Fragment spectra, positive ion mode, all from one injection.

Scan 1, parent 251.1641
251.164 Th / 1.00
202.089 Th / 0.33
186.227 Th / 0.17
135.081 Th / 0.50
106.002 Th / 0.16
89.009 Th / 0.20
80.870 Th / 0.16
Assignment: Tentative composition C15H23O3+. Retention time: 0.7 min. Collision energy 23.

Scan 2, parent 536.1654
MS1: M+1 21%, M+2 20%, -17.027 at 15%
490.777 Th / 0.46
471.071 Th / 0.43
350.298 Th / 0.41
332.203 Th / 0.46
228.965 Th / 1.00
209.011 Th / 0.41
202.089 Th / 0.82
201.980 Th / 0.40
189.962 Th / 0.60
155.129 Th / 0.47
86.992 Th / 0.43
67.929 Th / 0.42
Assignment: Reads as siloxane background ion. This scan alone may not settle the call. Estimated probability 0.93. Retention time: 0.7 min. Collision energy 23.

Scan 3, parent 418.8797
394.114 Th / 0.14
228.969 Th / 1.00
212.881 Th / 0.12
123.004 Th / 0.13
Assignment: Reads as inorganic or metal-containing ion. Estimated probability 0.65. The spectrum may be mixed. Retention time: 0.8 min. Collision energy 23.

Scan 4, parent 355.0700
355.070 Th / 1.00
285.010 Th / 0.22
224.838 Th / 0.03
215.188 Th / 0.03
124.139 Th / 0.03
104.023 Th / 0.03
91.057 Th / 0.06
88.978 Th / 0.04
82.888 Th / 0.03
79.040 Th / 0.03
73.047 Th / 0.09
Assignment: Reads as siloxane background ion. Estimated probability 0.95. Retention time: 0.7 min. Collision energy 23.

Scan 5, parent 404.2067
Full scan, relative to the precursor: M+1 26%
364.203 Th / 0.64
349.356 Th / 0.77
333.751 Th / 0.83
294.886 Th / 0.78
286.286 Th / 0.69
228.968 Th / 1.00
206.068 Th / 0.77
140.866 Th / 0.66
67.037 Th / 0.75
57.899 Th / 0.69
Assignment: Tentative composition C22H30NO6+. This scan alone may not settle the call. Much of the strong signal is not assigned to this ion. Retention time: 0.8 min. Collision energy 23.

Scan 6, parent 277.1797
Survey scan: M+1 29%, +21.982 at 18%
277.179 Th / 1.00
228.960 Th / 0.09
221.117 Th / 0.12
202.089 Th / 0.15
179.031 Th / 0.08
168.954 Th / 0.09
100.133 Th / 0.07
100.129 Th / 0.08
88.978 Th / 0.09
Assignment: Tentative composition C17H25O3+. This scan alone may not settle the call. Retention time: 0.7 min. Collision energy 23.

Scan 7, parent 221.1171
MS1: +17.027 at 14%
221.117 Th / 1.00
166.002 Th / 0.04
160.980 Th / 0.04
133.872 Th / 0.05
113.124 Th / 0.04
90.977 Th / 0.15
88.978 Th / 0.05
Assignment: Tentative composition C13H17O3+. Possibly formed in the source. Retention time: 0.7 min. Collision energy 23.

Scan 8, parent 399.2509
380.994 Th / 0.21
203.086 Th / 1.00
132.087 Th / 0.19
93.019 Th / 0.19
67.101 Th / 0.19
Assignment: Candidate ion formulas, none certain: C18H40O7P+, score 0.10. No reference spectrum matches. The spectrum may be mixed. Retention time: 0.7 min. Collision energy 23.

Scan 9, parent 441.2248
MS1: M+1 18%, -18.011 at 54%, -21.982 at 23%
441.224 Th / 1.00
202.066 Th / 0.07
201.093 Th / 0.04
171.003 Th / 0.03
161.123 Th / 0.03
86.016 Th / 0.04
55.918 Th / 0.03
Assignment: Tentative composition C24H34NaO6+. Another ion of the same compound would help confirm this. Retention time: 0.6 min. Collision energy 23.

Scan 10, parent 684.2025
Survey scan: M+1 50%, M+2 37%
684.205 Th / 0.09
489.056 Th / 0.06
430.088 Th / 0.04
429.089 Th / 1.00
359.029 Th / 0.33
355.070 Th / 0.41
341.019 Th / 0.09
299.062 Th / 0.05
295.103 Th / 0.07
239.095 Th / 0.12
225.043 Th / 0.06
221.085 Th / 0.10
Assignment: Reads as siloxane background ion. Estimated probability 0.95. Retention time: 0.6 min. Collision energy 23.

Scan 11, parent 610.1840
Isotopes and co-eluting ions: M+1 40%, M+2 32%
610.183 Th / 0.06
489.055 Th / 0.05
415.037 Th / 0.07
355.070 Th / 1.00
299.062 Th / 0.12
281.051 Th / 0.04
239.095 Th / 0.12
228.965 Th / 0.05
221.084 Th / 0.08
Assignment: Reads as siloxane background ion. Estimated probability 0.95. Retention time: 0.7 min. Collision energy 23.

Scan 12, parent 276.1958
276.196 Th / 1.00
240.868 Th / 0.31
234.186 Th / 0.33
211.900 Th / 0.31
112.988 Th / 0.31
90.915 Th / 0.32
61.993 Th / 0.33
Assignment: Tentative composition C17H26NO2+. Much of the strong signal is not assigned to this ion. Retention time: 0.7 min. Collision energy 23.

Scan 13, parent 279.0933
279.093 Th / 1.00 [C19H16Cl+ (precursor)]
250.988 Th / 0.08
203.085 Th / 0.43 [C16H11+ (C3H5Cl lost)]
133.896 Th / 0.07
Assignment: Tentative composition C19H16Cl+. Estimated probability 0.60. Retention time: 0.7 min. Collision energy 23.
Structure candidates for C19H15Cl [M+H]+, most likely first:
0.14 Triphenylmethyl chloride, ClC(c1ccccc1)(c1ccccc1)c1ccccc1
0.86 something else

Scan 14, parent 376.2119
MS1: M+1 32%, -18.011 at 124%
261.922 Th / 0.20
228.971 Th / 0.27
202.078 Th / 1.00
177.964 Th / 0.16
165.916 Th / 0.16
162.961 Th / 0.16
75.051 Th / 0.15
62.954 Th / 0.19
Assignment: Tentative composition C21H30NO5+. This scan alone may not settle the call. Much of the strong signal is not assigned to this ion. Retention time: 0.8 min. Collision energy 23.

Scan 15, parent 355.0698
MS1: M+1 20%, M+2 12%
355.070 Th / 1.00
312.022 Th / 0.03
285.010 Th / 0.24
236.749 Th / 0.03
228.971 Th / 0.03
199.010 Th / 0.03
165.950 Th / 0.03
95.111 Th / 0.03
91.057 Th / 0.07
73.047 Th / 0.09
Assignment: Reads as siloxane background ion. Estimated probability 0.95. Retention time: 0.9 min. Collision energy 23.

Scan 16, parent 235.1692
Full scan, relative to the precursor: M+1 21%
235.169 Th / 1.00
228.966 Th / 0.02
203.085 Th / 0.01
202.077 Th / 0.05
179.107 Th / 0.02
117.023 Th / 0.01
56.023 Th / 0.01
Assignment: Tentative composition C15H23O2+. Retention time: 0.8 min. Collision energy 23.

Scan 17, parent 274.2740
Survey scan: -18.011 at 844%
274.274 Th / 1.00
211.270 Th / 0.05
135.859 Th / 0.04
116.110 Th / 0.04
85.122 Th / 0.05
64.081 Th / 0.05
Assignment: Tentative composition C16H36NO2+. Retention time: 0.7 min. Collision energy 23.

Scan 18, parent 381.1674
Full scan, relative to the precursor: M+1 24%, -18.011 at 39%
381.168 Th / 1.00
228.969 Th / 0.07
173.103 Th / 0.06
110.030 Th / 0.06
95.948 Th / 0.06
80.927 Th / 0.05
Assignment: Tentative composition C21H26NaO5+. Another ion of the same compound would help confirm this. Retention time: 0.8 min. Collision energy 23.

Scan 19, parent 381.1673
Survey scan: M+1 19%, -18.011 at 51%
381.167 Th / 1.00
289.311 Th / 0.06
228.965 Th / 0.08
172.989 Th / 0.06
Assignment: Tentative composition C21H26NaO5+. Another ion of the same compound would help confirm this. Retention time: 0.6 min. Collision energy 23.

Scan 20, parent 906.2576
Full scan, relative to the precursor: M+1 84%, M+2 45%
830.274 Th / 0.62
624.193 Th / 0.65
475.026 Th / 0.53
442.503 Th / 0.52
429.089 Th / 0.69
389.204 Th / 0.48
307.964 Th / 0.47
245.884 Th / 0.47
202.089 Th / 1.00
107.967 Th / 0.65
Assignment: Reads as siloxane background ion. This scan alone may not settle the call. Estimated probability 0.93. Retention time: 0.7 min. Collision energy 23.

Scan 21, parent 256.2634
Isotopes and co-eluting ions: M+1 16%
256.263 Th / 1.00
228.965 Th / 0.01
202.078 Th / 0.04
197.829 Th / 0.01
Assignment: Tentative composition C16H34NO+. Retention time: 0.8 min. Collision energy 23.

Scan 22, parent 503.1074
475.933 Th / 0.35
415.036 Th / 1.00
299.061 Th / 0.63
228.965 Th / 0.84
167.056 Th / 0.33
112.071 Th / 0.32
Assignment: Reads as siloxane background ion. This scan alone may not settle the call. Estimated probability 0.93. Retention time: 0.8 min. Collision energy 23.

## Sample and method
Organism or sample type: Homo sapiens
Mass spectrometer: Thermo Orbitrap Exploris 240
Treatment: mock infection
Strain: HFF-hTERT fibroblasts
Time: 72 hours post infection
Material: cultured fibroblast cells
This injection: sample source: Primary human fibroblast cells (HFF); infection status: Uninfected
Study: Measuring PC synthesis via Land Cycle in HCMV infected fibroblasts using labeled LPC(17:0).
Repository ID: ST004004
